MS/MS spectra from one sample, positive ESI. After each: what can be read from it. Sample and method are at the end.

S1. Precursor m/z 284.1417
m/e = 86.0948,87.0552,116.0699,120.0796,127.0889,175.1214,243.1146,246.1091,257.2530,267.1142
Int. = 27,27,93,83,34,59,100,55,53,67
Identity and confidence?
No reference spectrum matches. No confident formula. Neutral losses: NH3 to 267.1142. Small ions: 116.0699 C5H10NO2+, 87.0552 C3H7N2O+. Elutes at 2.1 min.

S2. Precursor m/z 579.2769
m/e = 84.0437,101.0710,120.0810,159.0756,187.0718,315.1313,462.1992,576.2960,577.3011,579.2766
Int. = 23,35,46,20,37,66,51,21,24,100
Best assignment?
Ion C26H39N6O9+, likely [M+H]+ of C26H38N6O9; structure open. This scan alone may not settle the call. Elutes at 2.6 min.
Assigned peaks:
- 579.2766 C26H39N6O9+ precursor
- 462.1992 C21H28N5O7+
- 315.1313 C12H19N4O6+
- 120.0810 C8H10N+
- 101.0710 C4H9N2O+
- 84.0437 C4H6NO+

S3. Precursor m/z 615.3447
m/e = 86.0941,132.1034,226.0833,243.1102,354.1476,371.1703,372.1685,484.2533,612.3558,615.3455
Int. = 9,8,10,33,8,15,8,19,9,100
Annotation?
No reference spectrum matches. No confident formula. Elutes at 2.6 min.

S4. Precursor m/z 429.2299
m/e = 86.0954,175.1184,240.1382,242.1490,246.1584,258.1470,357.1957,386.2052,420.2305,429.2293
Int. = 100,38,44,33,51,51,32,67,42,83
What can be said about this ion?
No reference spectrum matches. No confident formula. Small ions: 86.0954 C5H12N+. Elutes at 1.9 min.

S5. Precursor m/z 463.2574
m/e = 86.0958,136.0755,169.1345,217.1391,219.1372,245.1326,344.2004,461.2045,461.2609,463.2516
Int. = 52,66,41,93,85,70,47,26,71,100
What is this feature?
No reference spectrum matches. No confident formula. Small ions: 86.0958 C5H12N+. Elutes at 2.4 min.

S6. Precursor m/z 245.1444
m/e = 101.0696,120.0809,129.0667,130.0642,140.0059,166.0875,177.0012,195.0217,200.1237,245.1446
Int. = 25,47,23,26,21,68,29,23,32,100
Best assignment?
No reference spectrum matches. No confident formula. Neutral losses: CH3NO to 200.1237. Elutes at 0.9 min.

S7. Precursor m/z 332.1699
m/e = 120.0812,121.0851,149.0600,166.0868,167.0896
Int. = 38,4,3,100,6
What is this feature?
Ion formula C18H23N2O4+; adduct and structure open. The selected precursor is its M+1 isotope peak. Elutes at 1.2 min.

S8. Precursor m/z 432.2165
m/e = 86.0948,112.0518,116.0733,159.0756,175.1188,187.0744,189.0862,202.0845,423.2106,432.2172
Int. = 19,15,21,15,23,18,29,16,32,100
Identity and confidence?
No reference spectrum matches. No confident formula. Elutes at 1.8 min.

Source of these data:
Sample origin: Mus musculus
MS platform: maXis
Preparation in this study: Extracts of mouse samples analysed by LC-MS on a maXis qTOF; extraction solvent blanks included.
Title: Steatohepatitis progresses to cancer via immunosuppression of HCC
